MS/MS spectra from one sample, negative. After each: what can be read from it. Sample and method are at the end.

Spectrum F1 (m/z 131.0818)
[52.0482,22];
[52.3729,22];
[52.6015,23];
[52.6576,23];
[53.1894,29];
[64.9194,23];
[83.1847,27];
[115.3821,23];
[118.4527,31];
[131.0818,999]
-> Ion formula probably C5H11N2O2-. A better scan would help confirm this. Retention time: 2.9 min. Collision energy 57.

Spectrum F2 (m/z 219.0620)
[71.0130,161] (C3H3O2-);
[71.0242,120] (C2H3N2O-);
[73.0398,239] (C2H5N2O-);
[88.0395,406] (C3H6NO2-);
[103.0505,434] (C3H7N2O2-);
[104.0344,452] (C3H6NO3-);
[115.0028,284] (C4H3O4-);
[145.0612,433] (C5H9N2O3- (loss of C2H2O3));
[175.0716,121] (C6H11N2O4- (loss of CO2));
[219.0620,999] (precursor)
-> Tentatively H-ser-asp-oh, NC(CO)C(=O)NC(CC(=O)O)C(=O)O or a related isomer (C7H12N2O6, [M-H]-). (p = 0.63). Retention time: 3.0 min. Collision energy 57.
Structure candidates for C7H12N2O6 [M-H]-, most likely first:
- H-ser-asp-oh, NC(CO)C(=O)NC(CC(=O)O)C(=O)O 0.63
- something else 0.37

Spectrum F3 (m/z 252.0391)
[51.0661,86];
[51.9395,82];
[78.9583,935] (O3P-);
[96.9687,999] (H2O4P-);
[110.9289,75];
[154.0615,582] (C6H8N3O2- (loss of H3PO4));
[223.9302,78]
-> Ion formula probably C6H11N3O6P-. (p = 0.82). Retention time: 3.0 min. Collision energy 57.

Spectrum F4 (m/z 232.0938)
[73.0398,552] (C2H5N2O-);
[99.9249,123];
[127.0504,188] (C5H7N2O2-);
[140.0824,473] (C6H10N3O- (loss of C2H4O4));
[145.0613,217] (C5H9N2O3- (loss of C3H5NO2));
[184.0722,256] (C7H10N3O3- (loss of CH4O2));
[187.9417,117];
[202.0833,200] (C7H12N3O4- (loss of CH2O));
[214.0836,130];
[232.0939,999] (precursor)
-> Tentatively Ser-Gln, NC(=O)CCC(NC(=O)C(N)CO)C(=O)O or a related isomer (C8H15N3O5, [M-H]-). Likely class: Carboxylic acids and derivatives. (p = 0.70). Retention time: 3.0 min. Collision energy 57.
Structure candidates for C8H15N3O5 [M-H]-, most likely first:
- Ser-Gln, NC(=O)CCC(NC(=O)C(N)CO)C(=O)O 0.70
- something else 0.30

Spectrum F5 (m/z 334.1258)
[74.0241,274] (C2H4NO2-);
[104.0344,265] (C3H6NO3-);
[104.9402,144];
[128.0341,641] (C5H6NO3-);
[141.0663,156] (C6H9N2O2-);
[153.0664,288] (C7H9N2O2-);
[185.0560,163] (C7H9N2O4-);
[272.1255,232];
[316.1136,176] (C12H18N3O7- (loss of H2O));
[334.1252,999] (precursor)
-> Tentatively Thr-Glu-Ser, CC(O)C(N)C(=O)NC(CCC(=O)O)C(=O)NC(CO)C(=O)O or a related isomer (C12H21N3O8, [M-H]-). (p = 0.56). Retention time: 3.0 min. Collision energy 57.
Structure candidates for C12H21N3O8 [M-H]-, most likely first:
- Thr-Glu-Ser, CC(O)C(N)C(=O)NC(CCC(=O)O)C(=O)NC(CO)C(=O)O 0.56
- something else 0.44

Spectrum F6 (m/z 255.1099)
[74.0238,588] (C2H4NO2-);
[80.0371,201];
[81.0449,335] (C4H5N2-);
[85.0396,129] (C3H5N2O-);
[93.0450,195] (C5H5N2-);
[150.0666,195] (C7H8N3O-);
[154.0622,159];
[167.0932,247] (C7H11N4O- (loss of C3H4O3));
[211.0833,999];
[255.1099,583] (precursor)
-> The ion is C10H15N4O4-. (p = 1.00). Retention time: 3.0 min. Collision energy 57.

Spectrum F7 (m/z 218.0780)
[70.0289,279] (C3H4NO-);
[73.0398,656] (C2H5N2O-);
[96.0083,770] (C4H2NO2-);
[103.0503,177] (C3H7N2O2-);
[114.0187,509] (C4H4NO3-);
[144.0771,191] (C5H10N3O2- (loss of C2H2O3));
[170.0564,133] (C6H8N3O3- (loss of CH4O2));
[188.0677,191] (C6H10N3O4- (loss of CH2O));
[200.0681,385];
[218.0782,999] (precursor)
-> Tentatively Ser-Asn, NC(=O)CC(NC(=O)C(N)CO)C(=O)O or a related isomer (C7H13N3O5, [M-H]-). Likely class: Carboxylic acids and derivatives. (p = 0.70). Retention time: 3.0 min. Collision energy 57.
Structure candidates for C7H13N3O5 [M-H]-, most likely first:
- Ser-Asn, NC(=O)CC(NC(=O)C(N)CO)C(=O)O 0.70
- something else 0.30

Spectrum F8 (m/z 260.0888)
[84.0448,147] (C4H6NO-);
[96.0084,372] (C4H2NO2-);
[101.0711,270] (C4H9N2O-);
[113.0349,629] (C4H5N2O2-);
[127.0508,310] (C5H7N2O2-);
[128.0342,149] (C5H6NO3-);
[131.0455,336] (C4H7N2O3-);
[145.0612,524] (C5H9N2O3-);
[242.0789,999];
[260.0887,476] (precursor)
-> The ion is C9H14N3O6-. Likely class: Carboxylic acids and derivatives. (p = 1.00). Retention time: 3.0 min. Collision energy 57.

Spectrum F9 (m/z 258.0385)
[78.9581,999] (O3P-);
[96.9687,55] (H2O4P-);
[171.0058,615] (C3H8O6P- (loss of C3H5NO2));
[258.0388,150] (precursor)
-> [M-H]- of C6H14NO8P; best candidate, uncertain: glycero-3-phosphoserine, NC(COP(=O)(O)OCC(O)CO)C(=O)O. (p = 0.64). Retention time: 3.0 min. Collision energy 57.
Structure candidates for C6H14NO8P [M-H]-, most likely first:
- glycero-3-phosphoserine, NC(COP(=O)(O)OCC(O)CO)C(=O)O 0.64
- NC(COP(=O)(O)OC(CO)CO)C(=O)O 0.05
- something else 0.31

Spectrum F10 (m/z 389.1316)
[96.0081,257] (C4H2NO2-);
[102.0551,261] (C4H8NO2-);
[113.0348,221] (C4H5N2O2-);
[128.0345,391] (C5H6NO3-);
[146.0457,356] (C5H8NO4-);
[182.9782,140] (C3H3O9-);
[242.0790,198];
[354.0948,832];
[371.1194,999] (C14H19N4O8- (loss of H2O));
[389.1317,339] (precursor)
-> Tentatively Asp-Gln-Glu, NC(=O)CCC(NC(=O)C(N)CC(=O)O)C(=O)NC(CCC(=O)O)C(=O)O or a related isomer (C14H22N4O9, [M-H]-). Likely class: Polypeptides. (p = 0.56). Retention time: 3.0 min. Collision energy 57.
Structure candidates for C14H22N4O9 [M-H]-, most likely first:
- Asp-Gln-Glu, NC(=O)CCC(NC(=O)C(N)CC(=O)O)C(=O)NC(CCC(=O)O)C(=O)O 0.56
- Asn-Glu-Glu, NC(=O)CC(N)C(=O)NC(CCC(=O)O)C(=O)NC(CCC(=O)O)C(=O)O 0.04
- something else 0.40

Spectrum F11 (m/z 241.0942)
[74.0238,411] (C2H4NO2-);
[80.0369,127];
[81.0447,230] (C4H5N2-);
[93.0448,140] (C5H5N2-);
[150.0661,117] (C7H8N3O- (loss of C2H5NO3));
[154.0618,266] (C6H8N3O2- (loss of C3H5NO2));
[167.0929,199] (C7H11N4O- (loss of C2H2O3));
[179.0930,137] (C8H11N4O- (loss of CH2O3));
[211.0827,622] (C8H11N4O3- (loss of CH2O));
[241.0941,999] (precursor)
-> Tentatively Histidylserine, NC(Cc1c[nH]cn1)C(=O)NC(CO)C(=O)O or a related isomer (C9H14N4O4, [M-H]-). (p = 0.51). Retention time: 3.0 min. Collision energy 57.
Structure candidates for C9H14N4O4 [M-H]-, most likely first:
- Histidylserine, NC(Cc1c[nH]cn1)C(=O)NC(CO)C(=O)O 0.51
- something else 0.49

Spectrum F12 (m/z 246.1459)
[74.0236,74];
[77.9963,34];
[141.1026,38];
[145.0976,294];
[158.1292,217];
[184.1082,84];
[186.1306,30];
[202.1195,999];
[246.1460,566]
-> The ion is C10H20N3O4-. Retention time: 3.0 min. Collision energy 57.

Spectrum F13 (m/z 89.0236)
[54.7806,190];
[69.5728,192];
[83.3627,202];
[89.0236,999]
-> Ion formula probably C3H5O3-. May be an in-source fragment. Retention time: 3.0 min. Collision energy 57.

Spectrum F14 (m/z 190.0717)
[102.0552,798] (C4H8NO2- (loss of C3H4O3));
[146.0449,999] (C5H8NO4- (loss of C2H4O));
[163.9644,135];
[190.0721,436] (precursor)
-> Ion C7H12NO5-, likely [M-H]- of C7H13NO5; structure open. (p = 0.89). Retention time: 3.0 min. Collision energy 57.

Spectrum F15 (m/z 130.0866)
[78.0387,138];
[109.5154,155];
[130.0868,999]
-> Ion formula probably C6H12NO2-. A better scan would help confirm this. Retention time: 3.0 min. Collision energy 57.

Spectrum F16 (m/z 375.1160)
[96.0087,445] (C4H2NO2-);
[104.9387,428];
[113.0351,841] (C4H5N2O2-);
[114.0186,624] (C4H4NO3-);
[127.0508,935] (C5H7N2O2-);
[242.0782,697];
[339.0983,411];
[340.0750,390] (C13H14N3O8- (loss of H2O + NH3));
[357.1069,999];
[375.1170,471] (precursor)
-> The ion is C13H19N4O9-. (p = 0.98). Retention time: 3.0 min. Collision energy 57.

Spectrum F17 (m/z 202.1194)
[73.0396,154] (C2H5N2O-);
[74.0239,56] (C2H4NO2-);
[145.0977,474] (C6H13N2O2- (loss of C2H3NO));
[158.1175,61];
[158.1296,362] (C7H16N3O- (loss of CO2));
[164.0086,34];
[202.1199,999] (precursor)
-> Likely GK dipeptide, NCCCCC(NC(=O)CN)C(=O)O or a close isomer (C8H17N3O3, [M-H]-). Likely class: Carboxylic acids and derivatives. (p = 0.72). Retention time: 3.0 min. Collision energy 57.
Structure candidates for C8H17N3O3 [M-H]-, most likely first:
- GK dipeptide, NCCCCC(NC(=O)CN)C(=O)O 0.72
- N(6)-glycyl-lysine, NCC(=O)NCCCCC(N)C(=O)O 0.03
- something else 0.25

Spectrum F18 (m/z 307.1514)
[101.0232,50] (C4H5O3-);
[145.0974,999] (C6H13N2O2- (*NCCCCC(N)C(=O)O));
[154.1578,45] (C10H20N-);
[217.1193,118] (C9H17N2O4- (*C(O)C(=O)CNCCCCC(N)C(=O)O));
[248.8626,51];
[281.0886,47]
-> [M-H]- of C12H24N2O7, probably fructosyl-lysine, NC(CCCCNCC(=O)C(O)C(O)C(O)CO)C(=O)O. Likely class: Carboxylic acids and derivatives. (p = 0.85). Retention time: 3.0 min. Collision energy 57.
Structure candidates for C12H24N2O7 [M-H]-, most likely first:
- fructosyl-lysine, NC(CCCCNCC(=O)C(O)C(O)C(O)CO)C(=O)O 0.85
- something else 0.15

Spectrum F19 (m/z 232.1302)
[73.0396,107] (C2H5N2O-);
[99.9250,301];
[115.9196,167];
[116.9276,76];
[145.0975,600] (C6H13N2O2- (loss of C3H5NO2));
[158.1295,433] (C7H16N3O- (loss of C2H2O3));
[170.1284,70] (C8H16N3O- (loss of CH2O3));
[187.9407,162];
[202.1191,998] (C8H16N3O3- (loss of CH2O));
[232.1303,999] (precursor)
-> Tentatively Seryl-lysine, NCCCCC(NC(=O)C(N)CO)C(=O)O or a related isomer (C9H19N3O4, [M-H]-). (p = 0.69). Retention time: 3.0 min. Collision energy 57.
Structure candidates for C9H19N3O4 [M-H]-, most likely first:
- Seryl-lysine, NCCCCC(NC(=O)C(N)CO)C(=O)O 0.69
- something else 0.31

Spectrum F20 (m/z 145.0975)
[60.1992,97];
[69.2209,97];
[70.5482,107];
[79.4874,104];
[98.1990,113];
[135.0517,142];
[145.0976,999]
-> The ion is C6H13N2O2-. May be an in-source fragment. Retention time: 3.0 min. Collision energy 57.

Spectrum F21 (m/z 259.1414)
[78.9579,227];
[80.9741,117];
[145.0976,537] (C6H13N2O2-);
[241.1313,175];
[259.1405,999] (precursor)
-> Ion C10H19N4O4-, likely [M-H]- of C10H20N4O4; structure open. A better scan would help confirm this. (p = 0.92). Retention time: 3.0 min. Collision energy 57.
Structure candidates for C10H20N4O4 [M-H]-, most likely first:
- Asparaginyl-Lysine, NCCCCC(NC(=O)C(N)CC(N)=O)C(=O)O 0.20
- NC(=O)CC(N)C(=O)NCCCCC(N)C(=O)O (in silico) 0.10
- something else 0.70

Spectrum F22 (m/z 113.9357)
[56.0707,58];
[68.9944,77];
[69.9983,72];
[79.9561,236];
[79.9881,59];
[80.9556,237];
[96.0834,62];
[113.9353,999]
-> Likely inorganic or metal-containing ion. A better scan would help confirm this. (p = 0.77). Retention time: 3.1 min. Collision energy 57.

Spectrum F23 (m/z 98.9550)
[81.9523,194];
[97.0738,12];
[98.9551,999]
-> Likely inorganic or metal-containing ion. A better scan would help confirm this. (p = 0.78). Retention time: 3.1 min. Collision energy 57.

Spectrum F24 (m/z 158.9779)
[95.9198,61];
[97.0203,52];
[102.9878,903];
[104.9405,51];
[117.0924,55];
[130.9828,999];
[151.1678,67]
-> Probably not a sample metabolite as such: magnesium adduct ion, MgC3H3O6-. A better scan would help confirm this. (p = 0.84). Retention time: 3.1 min. Collision energy 57.

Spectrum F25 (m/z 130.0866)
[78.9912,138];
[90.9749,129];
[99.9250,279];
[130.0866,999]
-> Ion formula probably C6H12NO2-. Retention time: 3.1 min. Collision energy 57.

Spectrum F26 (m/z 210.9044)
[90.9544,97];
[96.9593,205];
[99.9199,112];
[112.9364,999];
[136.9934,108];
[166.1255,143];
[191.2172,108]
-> Likely inorganic or metal-containing ion. (p = 0.65). Retention time: 3.1 min. Collision energy 57.

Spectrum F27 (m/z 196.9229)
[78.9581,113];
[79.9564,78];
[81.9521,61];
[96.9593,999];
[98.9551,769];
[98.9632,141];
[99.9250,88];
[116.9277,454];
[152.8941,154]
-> Likely inorganic or metal-containing ion. (p = 0.80). Retention time: 3.1 min. Collision energy 57.

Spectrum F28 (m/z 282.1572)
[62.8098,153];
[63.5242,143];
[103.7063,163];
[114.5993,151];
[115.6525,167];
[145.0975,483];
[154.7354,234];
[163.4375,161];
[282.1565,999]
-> The ion is C12H20N5O3-. A better scan would help confirm this. Retention time: 3.1 min. Collision energy 57.

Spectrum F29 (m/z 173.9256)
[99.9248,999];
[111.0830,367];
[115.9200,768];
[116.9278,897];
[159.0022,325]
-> Likely inorganic or metal-containing ion. (p = 0.65). Retention time: 3.1 min. Collision energy 57.

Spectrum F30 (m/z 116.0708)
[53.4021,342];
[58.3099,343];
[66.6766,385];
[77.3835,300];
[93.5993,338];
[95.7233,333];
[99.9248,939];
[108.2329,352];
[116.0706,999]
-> The ion is C5H10NO2-. A better scan would help confirm this. Much of the strong signal is not assigned to this ion. Retention time: 3.1 min. Collision energy 57.

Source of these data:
Instrument: Thermo Q Exactive HF hybrid Orbitrap
This injection: run type: pooled QC; material: Media; factor: Pool; sample source: bacterial growth media
Study: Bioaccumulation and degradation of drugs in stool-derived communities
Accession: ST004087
